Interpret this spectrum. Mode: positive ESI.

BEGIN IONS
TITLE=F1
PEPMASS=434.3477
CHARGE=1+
199.133 100 C11H19O3+
101.096 34 C6H13O+
173.154 32 C10H21O2+
127.112 22 C8H15O+
109.101 15 C8H13+
83.086 9 C6H11+
317.232 9 C17H33O5+ loss of C6H15NO
171.138 8 C10H19O2+
245.212 7 C14H29O3+ loss of C9H19NO3
213.149 6 C12H21O3+
95.086 6 C7H11+
123.117 5 C9H15+
154.123 5 C9H16NO+
119.086 4 C9H11+
145.122 4 C8H17O2+
215.127 4
371.297 4
173.116 4
183.138 4
207.117 4
89.060 3
107.085 3
END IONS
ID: C23H48NO6+; most likely C23H44O6 as [M+NH4]+. No structure assigned. Likely class: Fatty Acyls. Confidence 0.86. RT = 662 s

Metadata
Source given for the study: environmental samples
Mass spectrometer: Q Exactive
Run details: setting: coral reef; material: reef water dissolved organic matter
Title: Moorea2021 Diel PearlJam Recharge
Keywords: Coral reefs, DOM
